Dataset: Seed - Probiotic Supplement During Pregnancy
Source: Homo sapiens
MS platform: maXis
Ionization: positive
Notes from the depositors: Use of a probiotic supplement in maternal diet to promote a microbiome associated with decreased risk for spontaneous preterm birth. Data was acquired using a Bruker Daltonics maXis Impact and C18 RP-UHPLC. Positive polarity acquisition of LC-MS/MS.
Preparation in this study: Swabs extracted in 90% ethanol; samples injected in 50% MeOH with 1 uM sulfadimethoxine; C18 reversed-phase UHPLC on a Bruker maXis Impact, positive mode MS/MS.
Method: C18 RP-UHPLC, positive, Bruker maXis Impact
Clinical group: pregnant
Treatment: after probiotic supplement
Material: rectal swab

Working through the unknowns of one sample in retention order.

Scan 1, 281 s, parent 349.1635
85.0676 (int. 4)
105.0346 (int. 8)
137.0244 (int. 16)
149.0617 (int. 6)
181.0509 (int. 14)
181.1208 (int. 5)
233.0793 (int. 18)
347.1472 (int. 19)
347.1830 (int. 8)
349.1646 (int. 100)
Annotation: Ranked ion formulas (unconfirmed): C19H25O6+ (score 0.36, explains 83%); C17H26NaO6+ (score 0.08, explains 83%). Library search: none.

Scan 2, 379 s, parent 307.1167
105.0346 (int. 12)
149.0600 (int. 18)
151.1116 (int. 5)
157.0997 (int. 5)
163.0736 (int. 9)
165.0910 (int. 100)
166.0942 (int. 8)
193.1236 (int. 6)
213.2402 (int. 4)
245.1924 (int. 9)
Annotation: No confident formula. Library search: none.

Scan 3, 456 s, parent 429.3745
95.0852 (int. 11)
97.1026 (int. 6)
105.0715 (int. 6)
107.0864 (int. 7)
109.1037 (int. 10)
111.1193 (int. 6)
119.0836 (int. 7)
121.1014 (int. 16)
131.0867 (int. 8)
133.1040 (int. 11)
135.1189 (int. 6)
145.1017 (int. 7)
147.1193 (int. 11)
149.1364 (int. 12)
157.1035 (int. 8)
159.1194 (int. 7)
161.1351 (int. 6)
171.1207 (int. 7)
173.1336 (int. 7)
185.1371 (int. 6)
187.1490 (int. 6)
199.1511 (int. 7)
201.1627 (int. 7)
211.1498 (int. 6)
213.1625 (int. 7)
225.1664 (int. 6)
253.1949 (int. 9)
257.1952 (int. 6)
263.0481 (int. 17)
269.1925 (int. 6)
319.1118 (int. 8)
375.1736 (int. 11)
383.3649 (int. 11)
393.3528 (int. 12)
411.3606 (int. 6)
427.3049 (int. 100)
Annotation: Tentative composition C29H49O2+. Some main peaks are unassigned, so the spectrum may be mixed.

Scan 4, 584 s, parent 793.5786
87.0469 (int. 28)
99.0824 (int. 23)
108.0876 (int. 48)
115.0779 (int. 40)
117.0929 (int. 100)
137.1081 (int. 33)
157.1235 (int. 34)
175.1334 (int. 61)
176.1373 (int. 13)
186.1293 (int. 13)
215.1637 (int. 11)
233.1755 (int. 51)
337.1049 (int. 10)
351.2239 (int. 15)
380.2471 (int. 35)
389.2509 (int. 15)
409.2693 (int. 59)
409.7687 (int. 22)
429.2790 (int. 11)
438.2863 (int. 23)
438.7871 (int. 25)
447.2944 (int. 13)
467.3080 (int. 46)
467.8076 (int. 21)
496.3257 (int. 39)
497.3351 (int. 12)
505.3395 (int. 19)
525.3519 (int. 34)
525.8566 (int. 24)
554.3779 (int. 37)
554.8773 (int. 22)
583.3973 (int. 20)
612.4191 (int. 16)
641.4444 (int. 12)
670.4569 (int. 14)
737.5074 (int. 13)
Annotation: Low-mass fragments fit 137.1081 C8H13N2+, 117.0929 C6H13O2+, 99.0824 C6H11O+. No confident formula. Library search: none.

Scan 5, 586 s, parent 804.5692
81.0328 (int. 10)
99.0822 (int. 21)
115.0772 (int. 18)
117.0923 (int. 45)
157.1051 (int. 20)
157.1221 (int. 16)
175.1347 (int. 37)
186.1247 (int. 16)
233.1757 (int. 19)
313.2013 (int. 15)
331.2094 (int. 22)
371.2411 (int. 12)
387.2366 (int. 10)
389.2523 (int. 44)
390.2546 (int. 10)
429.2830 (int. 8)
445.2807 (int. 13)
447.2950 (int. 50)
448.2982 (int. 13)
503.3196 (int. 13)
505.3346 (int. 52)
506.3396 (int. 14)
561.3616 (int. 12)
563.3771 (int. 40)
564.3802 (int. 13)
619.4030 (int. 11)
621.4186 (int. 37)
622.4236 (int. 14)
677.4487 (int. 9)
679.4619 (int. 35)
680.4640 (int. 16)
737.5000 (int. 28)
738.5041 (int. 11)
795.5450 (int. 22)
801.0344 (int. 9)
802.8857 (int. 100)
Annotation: Low-mass fragments fit 115.0772 C6H11O2+, 99.0822 C6H11O+. No confident formula. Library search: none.

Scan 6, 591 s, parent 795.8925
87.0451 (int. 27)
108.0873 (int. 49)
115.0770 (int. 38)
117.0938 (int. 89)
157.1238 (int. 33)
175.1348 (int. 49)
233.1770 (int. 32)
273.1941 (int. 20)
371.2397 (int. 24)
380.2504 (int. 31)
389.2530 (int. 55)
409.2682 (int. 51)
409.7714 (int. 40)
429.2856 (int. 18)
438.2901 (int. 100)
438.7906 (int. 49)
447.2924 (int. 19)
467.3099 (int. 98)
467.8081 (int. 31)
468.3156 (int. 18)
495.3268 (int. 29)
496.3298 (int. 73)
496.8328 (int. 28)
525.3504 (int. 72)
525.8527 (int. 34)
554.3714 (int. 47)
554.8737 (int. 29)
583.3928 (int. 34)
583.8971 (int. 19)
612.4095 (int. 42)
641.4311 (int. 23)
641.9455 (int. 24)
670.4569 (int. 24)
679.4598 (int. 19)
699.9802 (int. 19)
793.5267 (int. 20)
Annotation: Low-mass fragments fit 87.0451 C4H7O2+. No confident formula. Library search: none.

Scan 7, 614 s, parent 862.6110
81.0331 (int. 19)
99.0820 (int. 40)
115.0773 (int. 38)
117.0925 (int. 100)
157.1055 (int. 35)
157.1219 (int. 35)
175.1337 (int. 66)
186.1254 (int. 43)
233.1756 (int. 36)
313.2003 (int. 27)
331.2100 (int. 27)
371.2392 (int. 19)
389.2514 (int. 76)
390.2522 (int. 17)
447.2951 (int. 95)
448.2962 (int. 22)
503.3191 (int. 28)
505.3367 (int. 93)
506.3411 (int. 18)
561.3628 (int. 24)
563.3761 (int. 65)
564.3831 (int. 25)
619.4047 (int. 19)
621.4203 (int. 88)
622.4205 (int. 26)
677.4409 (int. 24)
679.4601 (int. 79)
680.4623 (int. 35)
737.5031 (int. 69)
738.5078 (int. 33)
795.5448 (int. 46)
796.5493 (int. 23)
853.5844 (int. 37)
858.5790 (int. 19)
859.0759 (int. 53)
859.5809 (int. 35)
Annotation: Low-mass fragments fit 115.0773 C6H11O2+. No confident formula. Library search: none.

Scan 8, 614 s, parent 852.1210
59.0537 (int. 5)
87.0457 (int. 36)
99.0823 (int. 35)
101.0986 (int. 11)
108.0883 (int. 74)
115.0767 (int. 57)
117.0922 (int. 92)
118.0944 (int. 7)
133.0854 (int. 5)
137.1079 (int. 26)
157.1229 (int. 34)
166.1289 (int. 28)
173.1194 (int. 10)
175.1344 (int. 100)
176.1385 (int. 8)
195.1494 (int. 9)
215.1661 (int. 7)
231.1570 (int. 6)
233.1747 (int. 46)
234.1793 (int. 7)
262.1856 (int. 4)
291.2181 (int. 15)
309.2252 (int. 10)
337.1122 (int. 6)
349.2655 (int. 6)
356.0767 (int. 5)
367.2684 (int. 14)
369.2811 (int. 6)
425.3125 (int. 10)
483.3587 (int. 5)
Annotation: Low-mass fragments fit 99.0823 C6H11O+, 87.0457 C4H7O2+. No confident formula. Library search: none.

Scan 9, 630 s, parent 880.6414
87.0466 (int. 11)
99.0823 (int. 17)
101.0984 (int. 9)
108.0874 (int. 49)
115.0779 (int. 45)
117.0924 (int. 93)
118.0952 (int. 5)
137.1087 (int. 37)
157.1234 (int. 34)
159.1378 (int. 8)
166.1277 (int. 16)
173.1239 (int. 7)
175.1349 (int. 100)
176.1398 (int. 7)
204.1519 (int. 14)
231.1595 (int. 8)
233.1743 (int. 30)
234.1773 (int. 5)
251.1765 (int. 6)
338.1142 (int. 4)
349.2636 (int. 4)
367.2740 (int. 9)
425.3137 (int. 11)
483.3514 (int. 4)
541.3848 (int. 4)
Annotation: Low-mass fragments fit 137.1087 C8H13N2+, 99.0823 C6H11O+. No confident formula. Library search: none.
